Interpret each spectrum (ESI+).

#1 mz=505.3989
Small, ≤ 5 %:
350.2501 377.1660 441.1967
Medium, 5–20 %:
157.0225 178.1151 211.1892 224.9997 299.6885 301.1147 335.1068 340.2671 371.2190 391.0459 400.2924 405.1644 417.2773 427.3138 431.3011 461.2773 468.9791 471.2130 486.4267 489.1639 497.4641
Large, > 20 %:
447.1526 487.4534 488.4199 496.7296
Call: Tentative composition C30H53N2O4+. This scan alone may not settle the call. Much of the strong signal is not assigned to this ion. Eluted at 931 s.

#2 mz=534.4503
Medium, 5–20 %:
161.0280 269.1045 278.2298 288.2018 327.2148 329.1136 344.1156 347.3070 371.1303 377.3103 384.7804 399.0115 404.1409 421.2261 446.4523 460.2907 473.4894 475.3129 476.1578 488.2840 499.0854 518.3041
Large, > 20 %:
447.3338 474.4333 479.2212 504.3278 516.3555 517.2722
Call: Tentative composition C33H60NO4+. Much of the strong signal is not assigned to this ion. Eluted at 934 s.

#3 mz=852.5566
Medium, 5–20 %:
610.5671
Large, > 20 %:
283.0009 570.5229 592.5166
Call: Tentative composition C43H83NO13P+. This ion alone may not settle the call. Confidence 0.67. Eluted at 936 s.
Annotated peaks: 283.0009 C11H8O7P+; 570.5229 C38H68NO2+; 592.5166 C33H70NO7+

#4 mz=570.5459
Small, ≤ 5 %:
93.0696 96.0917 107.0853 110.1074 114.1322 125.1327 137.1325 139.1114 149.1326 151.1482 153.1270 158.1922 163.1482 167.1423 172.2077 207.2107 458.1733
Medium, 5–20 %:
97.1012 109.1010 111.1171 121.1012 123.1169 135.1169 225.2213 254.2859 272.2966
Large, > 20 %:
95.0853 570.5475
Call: Low-mass fragments fit 163.1482 C12H19+, 153.1270 C10H17O+, 151.1482 C11H19+, 149.1326 C11H17+, 137.1325 C10H17+, 135.1169 C10H15+, 125.1327 C9H17+, 123.1169 C9H15+, 121.1012 C9H13+, 111.1171 C8H15+, 109.1010 C8H13+, 107.0853 C8H11+, 97.1012 C7H13+, 95.0853 C7H11+, 93.0696 C7H9+. No confident formula. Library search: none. Eluted at 936 s.

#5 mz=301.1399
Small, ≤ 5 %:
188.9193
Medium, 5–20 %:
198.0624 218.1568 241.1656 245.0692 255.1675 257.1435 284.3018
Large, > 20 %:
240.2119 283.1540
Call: Tentative composition C16H22NaO4+. This scan alone may not settle the call. Eluted at 938 s.

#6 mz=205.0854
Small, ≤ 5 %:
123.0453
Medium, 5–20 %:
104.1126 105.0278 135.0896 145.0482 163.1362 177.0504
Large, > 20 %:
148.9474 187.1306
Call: Tentative composition C12H13O3+. This scan alone may not settle the call. Much of the strong signal is not assigned to this ion. Eluted at 938 s.

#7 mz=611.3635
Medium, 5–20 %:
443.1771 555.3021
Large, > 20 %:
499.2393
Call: Tentative composition C40H52O3P+. Likely class: Benzene and substituted derivatives. Confidence 0.66. Eluted at 945 s.
Annotated peaks: 443.1771 C28H28O3P+ (loss of C12H24); 499.2393 C32H36O3P+ (loss of C8H16); 555.3021 C36H44O3P+ (loss of C4H8)
Ranked candidates for C40H51O3P [M+H]+: CC(C)(C)c1ccc(OP(Oc2ccc(-c3ccccc3)cc2)Oc2ccc(C(C)(C)C)cc2C(C)(C)C)c(C(C)(C)C)c1 (in silico), p=0.10; none of these, p=0.90

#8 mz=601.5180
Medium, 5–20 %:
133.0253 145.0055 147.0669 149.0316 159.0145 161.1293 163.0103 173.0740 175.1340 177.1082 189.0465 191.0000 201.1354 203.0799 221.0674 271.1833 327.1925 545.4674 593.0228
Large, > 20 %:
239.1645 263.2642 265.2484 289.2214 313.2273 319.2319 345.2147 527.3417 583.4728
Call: Tentative composition C39H69O4+. Much of the strong signal is not assigned to this ion. Eluted at 949 s.

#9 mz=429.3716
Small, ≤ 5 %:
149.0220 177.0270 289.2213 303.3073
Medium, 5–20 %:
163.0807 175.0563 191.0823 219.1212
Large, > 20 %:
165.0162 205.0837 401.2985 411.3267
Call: Composition C29H49O2+; not identified further. This scan alone may not settle the call. Much of the strong signal is not assigned to this ion. Eluted at 950 s.

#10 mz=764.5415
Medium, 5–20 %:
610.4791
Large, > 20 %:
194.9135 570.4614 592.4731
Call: Tentative composition C40H79NO10P+. This scan alone may not settle the call. Eluted at 959 s.

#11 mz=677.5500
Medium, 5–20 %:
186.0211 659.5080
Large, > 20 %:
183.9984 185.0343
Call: Tentative composition C37H76N2O6P+. What was isolated is the M+2 isotope of that ion. Eluted at 964 s.

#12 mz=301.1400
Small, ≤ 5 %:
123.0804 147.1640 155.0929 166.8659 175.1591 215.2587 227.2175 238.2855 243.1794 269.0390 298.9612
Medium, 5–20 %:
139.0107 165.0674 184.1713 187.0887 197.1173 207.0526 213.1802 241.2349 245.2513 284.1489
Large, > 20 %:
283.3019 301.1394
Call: Composition C16H22NaO4+; not identified further. This ion alone may not settle the call. Eluted at 967 s.

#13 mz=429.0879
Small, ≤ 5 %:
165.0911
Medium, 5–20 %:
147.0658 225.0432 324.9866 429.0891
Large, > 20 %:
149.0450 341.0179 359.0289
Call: Likely siloxane background ion. Confidence 0.95. Eluted at 970 s.

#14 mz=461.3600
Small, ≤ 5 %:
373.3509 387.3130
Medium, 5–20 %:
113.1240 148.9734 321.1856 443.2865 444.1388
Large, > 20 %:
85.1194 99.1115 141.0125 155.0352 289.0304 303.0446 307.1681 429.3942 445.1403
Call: Tentative composition C29H49O4+. This scan alone may not settle the call. Much of the strong signal is not assigned to this ion. Eluted at 979 s.

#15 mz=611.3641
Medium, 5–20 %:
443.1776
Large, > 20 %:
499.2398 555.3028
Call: Tentative composition C40H52O3P+. Likely class: Benzene and substituted derivatives. Confidence 0.66. Eluted at 980 s.
Annotated peaks: 443.1776 C28H28O3P+ (loss of C12H24); 499.2398 C32H36O3P+ (loss of C8H16); 555.3028 C36H44O3P+ (loss of C4H8)
Ranked candidates for C40H51O3P [M+H]+: CC(C)(C)c1ccc(OP(Oc2ccc(-c3ccccc3)cc2)Oc2ccc(C(C)(C)C)cc2C(C)(C)C)c(C(C)(C)C)c1 (in silico), p=0.10; none of these, p=0.90

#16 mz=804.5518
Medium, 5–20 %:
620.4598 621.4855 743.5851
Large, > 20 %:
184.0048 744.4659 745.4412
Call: Tentative composition C46H79NO8P+. Eluted at 1000 s.

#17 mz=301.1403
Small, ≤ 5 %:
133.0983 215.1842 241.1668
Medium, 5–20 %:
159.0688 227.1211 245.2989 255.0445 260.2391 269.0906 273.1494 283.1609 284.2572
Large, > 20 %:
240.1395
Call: Composition C16H22NaO4+; not identified further. This ion alone may not settle the call. Eluted at 1011 s.

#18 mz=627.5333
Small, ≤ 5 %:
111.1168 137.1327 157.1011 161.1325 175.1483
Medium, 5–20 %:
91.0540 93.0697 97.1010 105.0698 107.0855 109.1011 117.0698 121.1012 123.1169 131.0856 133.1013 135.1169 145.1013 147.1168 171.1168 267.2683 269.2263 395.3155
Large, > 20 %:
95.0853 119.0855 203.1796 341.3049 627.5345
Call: Tentative composition C41H71O4+. Eluted at 1015 s.
Annotated peaks: 91.0540 C7H7+; 93.0697 C7H9+; 95.0853 C7H11+; 97.1010 C7H13+; 105.0698 C8H9+; 107.0855 C8H11+; 109.1011 C8H13+; 111.1168 C8H15+; 117.0698 C9H9+; 119.0855 C9H11+; 121.1012 C9H13+; 123.1169 C9H15+; 131.0856 C10H11+; 133.1013 C10H13+; 135.1169 C10H15+; 137.1327 C10H17+; 145.1013 C11H13+; 147.1168 C11H15+; 157.1011 C12H13+; 161.1325 C12H17+; 171.1168 C13H15+; 175.1483 C13H19+; 203.1796 C15H23+; 267.2683 C18H35O+; 269.2263 C20H29+; 341.3049 C21H41O3+; 395.3155 C24H43O4+; 627.5345 precursor

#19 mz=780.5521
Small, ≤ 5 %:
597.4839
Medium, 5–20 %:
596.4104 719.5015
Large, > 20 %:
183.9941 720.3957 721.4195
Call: Probably PC 36:5, C44H78NO8P, as [M+H]+. Confidence 0.83. Eluted at 1024 s.
Annotated peaks: 597.4839 C32H70O7P+ (loss of C12H9NO); 719.5015 C42H72O7P+ (loss of C2H7NO)

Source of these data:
Source: Homo sapiens
MS platform: LTQ Velos ETD
Run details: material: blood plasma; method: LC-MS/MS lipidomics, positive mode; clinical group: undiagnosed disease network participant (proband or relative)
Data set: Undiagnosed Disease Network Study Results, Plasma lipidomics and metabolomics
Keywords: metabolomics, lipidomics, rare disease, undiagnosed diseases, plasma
